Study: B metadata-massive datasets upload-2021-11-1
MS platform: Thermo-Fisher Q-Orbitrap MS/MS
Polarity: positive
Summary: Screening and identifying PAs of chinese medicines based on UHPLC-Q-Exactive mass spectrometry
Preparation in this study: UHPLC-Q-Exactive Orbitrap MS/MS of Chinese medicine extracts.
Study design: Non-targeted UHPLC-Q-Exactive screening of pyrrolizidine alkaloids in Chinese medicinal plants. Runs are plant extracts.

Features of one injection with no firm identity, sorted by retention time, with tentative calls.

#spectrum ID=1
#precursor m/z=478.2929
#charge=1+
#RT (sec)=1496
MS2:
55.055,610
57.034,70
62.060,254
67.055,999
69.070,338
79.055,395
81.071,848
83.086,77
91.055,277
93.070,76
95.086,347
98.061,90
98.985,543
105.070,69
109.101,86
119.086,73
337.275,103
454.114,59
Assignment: A weak lead: LPE 18:2, C23H44NO7P, [M+H]+. Confidence 0.67.
Fragment ions: m/z 55.055 C4H7+; m/z 57.034 C3H5O+; m/z 62.060 C2H8NO+; m/z 67.055 C5H7+; m/z 69.070 C5H9+; m/z 79.055 C6H7+; m/z 81.071 C6H9+; m/z 83.086 C6H11+; m/z 91.055 C7H7+; m/z 93.070 C7H9+; m/z 95.086 C7H11+; m/z 98.061 C5H8NO+; m/z 98.985 H4O4P+; m/z 105.070 C8H9+; m/z 109.101 C8H13+; m/z 119.086 C9H11+; m/z 337.275 C21H37O3+

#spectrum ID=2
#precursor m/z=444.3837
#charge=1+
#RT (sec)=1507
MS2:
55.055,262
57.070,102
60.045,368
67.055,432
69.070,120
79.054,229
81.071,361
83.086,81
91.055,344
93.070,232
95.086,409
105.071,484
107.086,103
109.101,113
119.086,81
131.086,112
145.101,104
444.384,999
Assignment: Best ion formula, uncertain: C29H50NO2+. Confidence 0.80.
Fragment ions: m/z 55.055 C4H7+; m/z 57.070 C4H9+; m/z 60.045 C2H6NO+; m/z 67.055 C5H7+; m/z 69.070 C5H9+; m/z 79.054 C6H7+; m/z 81.071 C6H9+; m/z 83.086 C6H11+; m/z 91.055 C7H7+; m/z 93.070 C7H9+; m/z 95.086 C7H11+; m/z 105.071 C8H9+; m/z 107.086 C8H11+; m/z 109.101 C8H13+; m/z 119.086 C9H11+; m/z 131.086 C10H11+; m/z 145.101 C11H13+; m/z 444.384 C29H50NO2+ (precursor)

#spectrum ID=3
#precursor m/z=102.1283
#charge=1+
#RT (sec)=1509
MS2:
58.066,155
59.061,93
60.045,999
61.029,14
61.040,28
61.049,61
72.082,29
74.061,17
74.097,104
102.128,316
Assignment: The ion is C6H16N+. Some main peaks are unassigned, so the spectrum may be mixed.

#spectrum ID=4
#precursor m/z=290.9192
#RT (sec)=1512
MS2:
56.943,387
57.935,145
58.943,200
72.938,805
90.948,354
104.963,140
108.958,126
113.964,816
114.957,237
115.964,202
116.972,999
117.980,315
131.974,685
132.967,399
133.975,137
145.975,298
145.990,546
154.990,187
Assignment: Likely inorganic or metal-containing ion. Confidence 0.80.

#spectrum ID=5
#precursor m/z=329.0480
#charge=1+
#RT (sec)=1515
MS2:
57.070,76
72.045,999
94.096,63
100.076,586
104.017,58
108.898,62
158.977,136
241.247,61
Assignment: Fragments with one fitting formula: 100.076 C5H10NO+, 57.070 C4H9+.

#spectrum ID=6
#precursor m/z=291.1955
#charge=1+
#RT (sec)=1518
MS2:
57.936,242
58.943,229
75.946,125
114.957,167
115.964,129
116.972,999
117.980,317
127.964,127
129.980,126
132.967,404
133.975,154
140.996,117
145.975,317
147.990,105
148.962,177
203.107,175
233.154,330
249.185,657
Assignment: Best ion formula, uncertain: C18H27O3+. The call may need more than this one scan. Some main peaks are unassigned, so the spectrum may be mixed.

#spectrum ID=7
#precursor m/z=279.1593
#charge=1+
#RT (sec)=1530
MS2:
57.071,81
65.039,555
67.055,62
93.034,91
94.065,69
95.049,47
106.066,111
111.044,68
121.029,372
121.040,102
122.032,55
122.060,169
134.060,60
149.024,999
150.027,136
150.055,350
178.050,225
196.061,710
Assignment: Tentatively Diisobutyl phthalate, CC(C)COC(=O)c1ccccc1C(=O)OCC(C)C or a related isomer (C16H22O4, [M+H]+). Class: Benzene and substituted derivatives. Confidence 0.56.
Fragment ions: m/z 57.071 C4H9+; m/z 65.039 C5H5+; m/z 67.055 C5H7+; m/z 93.034 C6H5O+; m/z 95.049 C6H7O+; m/z 111.044 C6H7O2+; m/z 121.029 C7H5O2+; m/z 149.024 C8H5O3+
Structure candidates for C16H22O4 [M+H]+, most likely first: Octyl hydrogen phthalate, CCCCCCCCOC(=O)c1ccccc1C(=O)O, p=0.30; Dibutyl phthalate, CCCCOC(=O)c1ccccc1C(=O)OCCCC, p=0.15; Butyl isobutyl phthalate, CCCCOC(=O)c1ccccc1C(=O)OCC(C)C, p=0.06; 2-(2-methylheptoxycarbonyl)benzoic acid, CCCCCC(C)COC(=O)c1ccccc1C(=O)O, p=0.04; Diisobutyl phthalate, CC(C)COC(=O)c1ccccc1C(=O)OCC(C)C, p=0.04; other, p=0.41

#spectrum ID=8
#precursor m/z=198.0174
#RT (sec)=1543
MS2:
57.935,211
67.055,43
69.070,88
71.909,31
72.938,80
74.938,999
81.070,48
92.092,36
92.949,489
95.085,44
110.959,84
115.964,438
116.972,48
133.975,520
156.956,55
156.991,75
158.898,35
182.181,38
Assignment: Likely inorganic or metal-containing ion. Confidence 0.80.

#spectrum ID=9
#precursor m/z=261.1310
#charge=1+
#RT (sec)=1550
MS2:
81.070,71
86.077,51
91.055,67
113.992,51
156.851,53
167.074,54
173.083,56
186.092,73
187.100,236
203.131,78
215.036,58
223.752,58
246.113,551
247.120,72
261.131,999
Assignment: Fragments with one fitting formula: 91.055 C7H7+, 81.070 C6H9+.

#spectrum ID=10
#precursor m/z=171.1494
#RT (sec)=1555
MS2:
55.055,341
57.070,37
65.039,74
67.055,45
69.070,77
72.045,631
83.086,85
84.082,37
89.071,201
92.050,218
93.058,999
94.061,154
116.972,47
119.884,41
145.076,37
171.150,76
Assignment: Likely formula C9H18N2O ([M+H]+, ion C9H19N2O+). Confidence 0.87.
Fragment ions: m/z 55.055 C4H7+; m/z 65.039 C5H5+; m/z 67.055 C5H7+; m/z 69.070 C5H9+; m/z 72.045 C3H6NO+ loss of C6H13N; m/z 83.086 C6H11+ loss of C3H8N2O; m/z 89.071 C3H9N2O+ loss of C6H10; m/z 92.050 C6H6N+ loss of C3H13NO; m/z 93.058 C6H7N+•; m/z 171.150 C9H19N2O+ (precursor)
Structure candidates for C9H18N2O [M+H]+, most likely first: 3-Cyclohexyl-1,1-dimethylurea, CN(C)C(=O)NC1CCCCC1, p=0.35; other, p=0.65

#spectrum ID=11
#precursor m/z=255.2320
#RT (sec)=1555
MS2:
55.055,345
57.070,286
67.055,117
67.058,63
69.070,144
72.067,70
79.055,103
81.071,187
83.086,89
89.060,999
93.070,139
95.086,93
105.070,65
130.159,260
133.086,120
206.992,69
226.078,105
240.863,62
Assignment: Likely formula C16H30O2 ([M+H]+, ion C16H31O2+). Confidence 0.88.
Fragment ions: m/z 55.055 C4H7+; m/z 57.070 C4H9+; m/z 67.055 C5H7+; m/z 69.070 C5H9+; m/z 79.055 C6H7+; m/z 81.071 C6H9+; m/z 83.086 C6H11+; m/z 93.070 C7H9+; m/z 95.086 C7H11+; m/z 105.070 C8H9+

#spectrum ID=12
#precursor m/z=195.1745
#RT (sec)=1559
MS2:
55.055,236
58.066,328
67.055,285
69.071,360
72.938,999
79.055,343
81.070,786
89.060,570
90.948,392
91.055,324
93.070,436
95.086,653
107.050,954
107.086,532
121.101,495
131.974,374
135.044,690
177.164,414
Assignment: Mass differences fit H2O to 177.164. Fragments with one fitting formula: 121.101 C9H13+, 107.086 C8H11+, 95.086 C7H11+, 93.070 C7H9+, 81.070 C6H9+, 67.055 C5H7+, 55.055 C4H7+.

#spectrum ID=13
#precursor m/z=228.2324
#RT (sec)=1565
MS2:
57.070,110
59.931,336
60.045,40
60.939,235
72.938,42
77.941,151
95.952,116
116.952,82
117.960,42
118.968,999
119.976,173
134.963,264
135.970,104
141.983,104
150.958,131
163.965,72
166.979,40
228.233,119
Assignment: Likely inorganic or metal-containing ion. Confidence 0.80.

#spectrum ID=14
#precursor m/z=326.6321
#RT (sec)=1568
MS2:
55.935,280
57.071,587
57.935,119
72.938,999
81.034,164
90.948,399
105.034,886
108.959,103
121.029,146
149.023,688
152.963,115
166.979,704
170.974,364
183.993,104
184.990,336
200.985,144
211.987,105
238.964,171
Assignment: Fragments with one fitting formula: 81.034 C5H5O+.

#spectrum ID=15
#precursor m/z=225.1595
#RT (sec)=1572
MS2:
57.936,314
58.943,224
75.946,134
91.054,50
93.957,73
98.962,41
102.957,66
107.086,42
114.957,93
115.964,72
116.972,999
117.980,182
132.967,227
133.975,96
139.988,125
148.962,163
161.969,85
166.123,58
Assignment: Fragments with one fitting formula: 166.123 C10H16NO+, 91.054 C7H7+.

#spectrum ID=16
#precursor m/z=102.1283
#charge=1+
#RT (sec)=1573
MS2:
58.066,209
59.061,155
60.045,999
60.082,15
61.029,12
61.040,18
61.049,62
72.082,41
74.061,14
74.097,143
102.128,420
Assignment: The ion is C6H16N+. Some main peaks are unassigned, so the spectrum may be mixed.

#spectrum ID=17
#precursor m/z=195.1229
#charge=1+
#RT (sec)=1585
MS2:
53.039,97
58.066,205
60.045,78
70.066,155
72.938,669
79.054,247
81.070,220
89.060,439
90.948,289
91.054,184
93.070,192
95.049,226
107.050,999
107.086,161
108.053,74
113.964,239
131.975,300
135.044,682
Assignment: Fragments with one fitting formula: 70.066 C4H8N+, 60.045 C2H6NO+, 58.066 C3H8N+.

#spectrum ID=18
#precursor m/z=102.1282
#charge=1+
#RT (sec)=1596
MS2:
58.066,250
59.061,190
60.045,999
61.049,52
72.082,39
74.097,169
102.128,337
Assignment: The ion is C6H16N+. Some main peaks are unassigned, so the spectrum may be mixed.

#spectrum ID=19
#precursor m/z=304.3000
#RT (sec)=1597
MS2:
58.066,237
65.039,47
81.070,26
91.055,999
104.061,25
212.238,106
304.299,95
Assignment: Likely Benzododecinium, CCCCCCCCCCCC[N+](C)(C)Cc1ccccc1 or a close isomer (C21H38N, [M]+). Class: Benzene and substituted derivatives. Confidence 0.79.
Fragment ions: m/z 58.066 C3H8N+; m/z 65.039 C5H5+; m/z 91.055 C7H7+; m/z 212.238 C14H30N+ loss of C7H8; m/z 304.299 C21H38N+ (precursor)
Structure candidates for C21H38N [M]+, most likely first: Benzododecinium, CCCCCCCCCCCC[N+](C)(C)Cc1ccccc1, p=0.79; other, p=0.21

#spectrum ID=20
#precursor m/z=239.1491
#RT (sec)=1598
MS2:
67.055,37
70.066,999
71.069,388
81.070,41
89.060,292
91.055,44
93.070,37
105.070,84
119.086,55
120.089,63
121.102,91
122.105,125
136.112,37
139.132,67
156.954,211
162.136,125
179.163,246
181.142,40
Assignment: Fragments with one fitting formula: 119.086 C9H11+, 89.060 C4H9O2+.

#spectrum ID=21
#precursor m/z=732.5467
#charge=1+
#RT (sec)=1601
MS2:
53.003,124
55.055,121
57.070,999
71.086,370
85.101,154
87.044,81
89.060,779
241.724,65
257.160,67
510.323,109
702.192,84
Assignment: Tentatively CCCCCCCCCCCCOCCOCCOCCOCCOCCOCCOCCOCCOCCOCCOCCOCCO or a related isomer (C36H74O13, [M+NH4]+). Class: Organooxygen compounds. Confidence 0.50.
Fragment ions: m/z 53.003 C3HO+; m/z 55.055 C4H7+; m/z 57.070 C4H9+; m/z 71.086 C5H11+; m/z 85.101 C6H13+; m/z 87.044 C4H7O2+; m/z 89.060 C4H9O2+
Structure candidates for C36H74O13 [M+NH4]+, most likely first: CCCCCCCCCCCCOCCOCCOCCOCCOCCOCCOCCOCCOCCOCCOCCOCCO, p=0.50; other, p=0.50

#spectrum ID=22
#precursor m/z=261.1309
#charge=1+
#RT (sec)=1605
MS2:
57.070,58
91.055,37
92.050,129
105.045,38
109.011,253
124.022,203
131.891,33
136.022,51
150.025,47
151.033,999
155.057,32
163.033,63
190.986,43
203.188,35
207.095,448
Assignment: Fragments with one fitting formula: 92.050 C6H6N+, 57.070 C4H9+.

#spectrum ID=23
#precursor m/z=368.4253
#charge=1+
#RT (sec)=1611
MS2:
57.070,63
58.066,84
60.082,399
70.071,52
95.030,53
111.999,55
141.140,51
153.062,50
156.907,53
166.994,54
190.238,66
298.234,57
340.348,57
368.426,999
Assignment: Best ion formula, uncertain: C25H54N+.

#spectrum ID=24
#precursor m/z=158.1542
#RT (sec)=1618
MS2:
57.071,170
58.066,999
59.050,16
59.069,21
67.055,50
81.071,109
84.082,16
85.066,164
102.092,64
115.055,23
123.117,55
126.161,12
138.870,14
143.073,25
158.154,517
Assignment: Likely 2,2,6,6-Tetramethyl-4-piperidinol, CC1(C)CC(O)CC(C)(C)N1 (C9H19NO, [M+H]+). Confidence 0.76.
Fragment ions: m/z 57.071 C4H9+; m/z 58.066 C3H8N+; m/z 67.055 C5H7+ loss of C4H13NO; m/z 81.071 C6H9+ loss of C3H11NO; m/z 85.066 C5H9O+ loss of C4H11N; m/z 102.092 C5H12NO+ loss of C4H8; m/z 123.117 C9H15+ loss of H2O + NH3; m/z 158.154 C9H20NO+ (precursor)
Structure candidates for C9H19NO [M+H]+, most likely first: 2,2,6,6-Tetramethyl-4-piperidinol, CC1(C)CC(O)CC(C)(C)N1, p=0.76; other, p=0.24

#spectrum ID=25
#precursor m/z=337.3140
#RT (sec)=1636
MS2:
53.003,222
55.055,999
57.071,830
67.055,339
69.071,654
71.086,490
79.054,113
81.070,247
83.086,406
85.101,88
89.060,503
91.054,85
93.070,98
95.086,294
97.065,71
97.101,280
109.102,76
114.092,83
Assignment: Likely Triethylene Glycol Monododecyl Ether, CCCCCCCCCCCCOCCOCCOCCO or a close isomer (C18H38O4, [M+NH4]+). The selected precursor is its M+1 isotope peak. Confidence 0.71.
